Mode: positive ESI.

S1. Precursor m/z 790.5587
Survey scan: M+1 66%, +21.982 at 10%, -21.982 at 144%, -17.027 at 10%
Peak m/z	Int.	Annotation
69.069	0.03
124.999	0.04
146.980	0.08
184.071	1.00	C5H15NO4P+
185.074	0.20
185.086	0.03
186.075	0.04
575.497	0.05
597.476	0.03
598.478	0.03
605.544	0.05
625.517	0.03
732.488	0.03
733.510	0.03
769.576	0.04
772.574	0.03
780.539	0.08
781.545	0.04
782.555	0.04
788.597	0.30
788.664	0.09
790.557	0.18	C42H81NO10P+ (precursor)
ID: Ion formula probably C42H81NO10P+. This scan alone may not settle the call. (p = 0.80). RT = 1033 s CE 20.

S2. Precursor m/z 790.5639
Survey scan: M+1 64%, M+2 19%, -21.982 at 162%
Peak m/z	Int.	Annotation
57.032	0.05	C3H5O+
57.071	0.04	C4H9+
61.083	0.04
124.999	0.06
127.001	0.06
146.979	0.19
164.005	0.03
184.071	1.00
185.075	0.21
256.203	0.03
352.279	0.04
606.542	0.07
623.494	0.05
638.580	0.04
780.541	0.12
781.535	0.05
782.559	0.04
784.048	0.04
788.597	0.28
788.667	0.18
788.698	0.03
790.563	0.19	C44H82NNaO7P+ (precursor)
ID: Ion formula probably C44H82NNaO7P+. Another ion of the same compound would help confirm this. (p = 0.82). RT = 1033 s CE 20.

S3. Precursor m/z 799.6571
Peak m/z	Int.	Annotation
40.961	0.04
124.118	0.03
124.997	0.03
146.978	0.05
184.071	1.00	C5H15NO4P+
185.089	0.03
255.930	0.03
309.270	0.03
494.384	0.03
595.553	0.03
649.478	0.03
732.480	0.03
760.570	0.03
761.578	0.03
781.546	0.04
782.557	0.03
783.554	0.03
784.575	0.05
785.571	0.03
794.549	0.04
797.655	0.03
799.658	0.07	C46H92N2O6P+ (precursor)
ID: Likely the lipid SM 41:2;O2 (C46H91N2O6P, [M+H]+). (p = 0.75) The spectrum may be mixed. RT = 1031 s CE 20.

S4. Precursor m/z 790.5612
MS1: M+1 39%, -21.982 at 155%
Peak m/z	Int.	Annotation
40.961	0.03
57.070	0.07	C4H9+
71.069	0.04
86.094	0.06
146.980	0.13
184.071	1.00	C5H15NO4P+
185.075	0.13
186.077	0.04
197.004	0.03
353.233	0.03
575.498	0.04
605.547	0.04
606.543	0.04
731.489	0.08	C39H72O10P+
731.616	0.03
778.524	0.03
780.539	0.09
781.540	0.07
788.599	0.19
788.658	0.06
788.846	0.05
790.558	0.10	C42H81NO10P+ (precursor)
ID: Ion formula probably C42H81NO10P+. This scan alone may not settle the call. (p = 0.78). RT = 1031 s CE 20.

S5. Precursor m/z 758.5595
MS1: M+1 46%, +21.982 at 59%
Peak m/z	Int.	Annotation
60.079	0.02
124.998	0.06	C2H6O4P+
184.070	1.00	C5H15NO4P+
185.074	0.04
758.559	0.27	C42H81NO8P+ (precursor)
ID: Likely the lipid PC 34:2 (C42H80NO8P, [M+H]+). This scan alone may not settle the call. (p = 0.89). RT = 1031 s CE 20.

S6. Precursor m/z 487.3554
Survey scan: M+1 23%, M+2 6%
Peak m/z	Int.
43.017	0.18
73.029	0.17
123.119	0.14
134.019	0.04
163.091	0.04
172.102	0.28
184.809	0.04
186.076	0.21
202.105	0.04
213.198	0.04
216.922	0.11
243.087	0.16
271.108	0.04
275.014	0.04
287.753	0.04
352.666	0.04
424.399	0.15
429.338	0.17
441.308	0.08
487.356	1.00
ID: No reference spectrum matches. Formula: undetermined. By mass alone: 73.029 C3H5O2+, 43.017 C2H3O+. RT = 1032 s CE 20.

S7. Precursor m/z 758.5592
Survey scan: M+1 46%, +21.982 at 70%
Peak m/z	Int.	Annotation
86.095	0.01
124.998	0.06	C2H6O4P+
184.071	1.00	C5H15NO4P+
185.075	0.07
758.558	0.27	C42H81NO8P+ (precursor)
ID: Likely the lipid PC 34:2 (C42H80NO8P, [M+H]+). This scan alone may not settle the call. (p = 0.88). RT = 1031 s CE 20.

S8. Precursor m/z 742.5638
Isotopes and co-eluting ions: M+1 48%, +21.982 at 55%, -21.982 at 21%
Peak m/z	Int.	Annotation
147.117	0.05	C11H15+
162.136	0.05
175.146	0.04
184.072	1.00	C5H15NO4P+
185.076	0.09
185.095	0.04
260.244	0.06
265.956	0.03
309.279	0.03
326.310	0.03
369.347	0.20	C27H45+
373.193	0.03
374.190	0.03
376.220	0.07
441.229	0.04
464.387	0.04
465.228	0.04
559.483	0.04
599.495	0.03
682.451	0.03
683.498	0.03
742.563	0.24	C42H81NO7P+ (precursor)
ID: C42H81NO7P+; most likely C42H80NO7P as [M+H]+. No structure assigned. This scan alone may not settle the call. (p = 0.76). RT = 1032 s CE 20.

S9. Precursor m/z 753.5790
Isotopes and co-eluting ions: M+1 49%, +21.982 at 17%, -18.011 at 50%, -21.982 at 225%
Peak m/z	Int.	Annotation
60.078	0.25
86.097	0.18	C5H12N+
146.979	0.57
184.071	1.00
229.196	0.11	C17H25+
370.357	0.12
389.189	0.10
414.204	0.10
547.467	0.15
550.483	0.13
568.499	0.27
570.517	0.14
577.531	0.20
601.510	0.09
652.598	0.10
666.467	0.14
675.354	0.11
694.509	0.27	C38H74NNaO6P+
745.403	0.11
751.503	0.21
751.567	0.15
753.575	0.30
ID: Ion formula probably C41H83N2NaO6P+. Another ion of the same compound would help confirm this. (p = 0.65). RT = 1031 s CE 20.

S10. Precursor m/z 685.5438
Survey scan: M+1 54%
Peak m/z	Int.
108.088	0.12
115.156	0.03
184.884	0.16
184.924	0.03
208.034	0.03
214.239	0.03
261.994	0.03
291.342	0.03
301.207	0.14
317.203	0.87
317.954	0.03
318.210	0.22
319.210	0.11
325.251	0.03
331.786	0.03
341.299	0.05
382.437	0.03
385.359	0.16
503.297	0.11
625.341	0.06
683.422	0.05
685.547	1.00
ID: Ion formula probably C45H74NaO3+. This scan alone may not settle the call. Much of the strong signal is not assigned to this ion. RT = 1030 s CE 20.

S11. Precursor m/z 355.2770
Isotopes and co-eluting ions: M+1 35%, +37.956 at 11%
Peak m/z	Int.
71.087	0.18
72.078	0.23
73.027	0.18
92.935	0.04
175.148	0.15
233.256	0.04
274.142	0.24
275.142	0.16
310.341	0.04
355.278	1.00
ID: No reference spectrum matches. Formula: undetermined. By mass alone: 73.027 C3H5O2+, 71.087 C5H11+. RT = 1035 s CE 20.

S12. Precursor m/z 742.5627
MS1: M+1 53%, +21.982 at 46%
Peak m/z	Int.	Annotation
55.017	0.07	C3H3O+
60.089	0.05
67.054	0.04
125.000	0.09	C2H6O4P+
146.980	0.04
149.130	0.04
184.071	1.00	C5H15NO4P+
185.070	0.08
187.149	0.03
189.161	0.03
267.073	0.03
313.277	0.04
347.138	0.03
443.148	0.05
472.084	0.03
535.496	0.03
541.467	0.03
566.887	0.03
601.541	0.03
666.471	0.04
740.704	0.03
742.570	0.18	C42H81NO7P+ (precursor)
ID: C42H81NO7P+; most likely C42H80NO7P as [M+H]+. No structure assigned. (p = 0.75). RT = 1032 s CE 20.

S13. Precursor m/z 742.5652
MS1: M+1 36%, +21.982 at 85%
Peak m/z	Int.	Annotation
135.116	0.04
146.978	0.09
184.071	1.00	C5H15NO4P+
226.948	0.05
270.228	0.04
295.220	0.05
310.277	0.03
369.346	0.04
373.937	0.04
375.208	0.03
417.993	0.04
464.393	0.04
466.391	0.04
558.484	0.03
558.516	0.05
599.511	0.03
602.510	0.06	C38H68NO4+
603.538	0.02
607.043	0.03
681.468	0.02
725.551	0.05	C42H78O7P+
742.564	0.29	C42H81NO7P+ (precursor)
ID: Tentatively the lipid PC O-34:3 (C42H80NO7P, [M+H]+). (p = 0.58). RT = 1033 s CE 20.

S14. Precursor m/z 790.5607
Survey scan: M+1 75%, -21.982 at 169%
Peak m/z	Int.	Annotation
57.034	0.02
57.070	0.05	C4H9+
125.130	0.04
146.980	0.14
151.150	0.02
165.163	0.02
184.071	1.00	C5H15NO4P+
185.075	0.12
186.078	0.06
187.079	0.02
279.268	0.02
583.503	0.02
585.525	0.03
595.470	0.02
626.512	0.02
731.494	0.03
778.531	0.03
780.541	0.05
781.531	0.04
788.596	0.24
788.662	0.17
790.561	0.17	C42H81NO10P+ (precursor)
ID: Ion formula probably C42H81NO10P+. This scan alone may not settle the call. (p = 0.80). RT = 1032 s CE 20.

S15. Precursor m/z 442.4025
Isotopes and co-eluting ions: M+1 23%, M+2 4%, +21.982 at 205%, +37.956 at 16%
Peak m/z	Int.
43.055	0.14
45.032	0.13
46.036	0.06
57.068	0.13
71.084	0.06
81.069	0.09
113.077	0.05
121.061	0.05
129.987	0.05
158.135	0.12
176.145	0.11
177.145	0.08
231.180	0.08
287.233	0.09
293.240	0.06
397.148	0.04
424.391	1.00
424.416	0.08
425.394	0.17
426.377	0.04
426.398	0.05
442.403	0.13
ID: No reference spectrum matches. Tentative formulas, best first: C30H52NO+, score 0.87; C27H56NOS+, score 0.09. Top candidate: [M+H]+ of C30H51NO. If C30H52NO+: fragments: 424.391 C30H50N+, 287.233 C20H31O+, 81.069 C6H9+, 71.084 C5H11+, 57.068 C4H9+, 45.032 C2H5O+, 43.055 C3H7+. Losses from the precursor: H2O to 424.391. RT = 1034 s CE 20.

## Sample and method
Organism: Homo sapiens
Instrument: Bruker TIMS tof MS
Study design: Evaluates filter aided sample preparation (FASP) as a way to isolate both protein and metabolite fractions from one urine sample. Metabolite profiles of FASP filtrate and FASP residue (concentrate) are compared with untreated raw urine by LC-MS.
Material: urine
Extract: FASP filtrate
Sample metadata: chromatography: Reversed phase; Bruker Intensity Solo 1.8 C18-2 (2.1 × 100 mm 1.8 μm 90 Å); sample source: Urine; factor: Metabolite peak Area
Study: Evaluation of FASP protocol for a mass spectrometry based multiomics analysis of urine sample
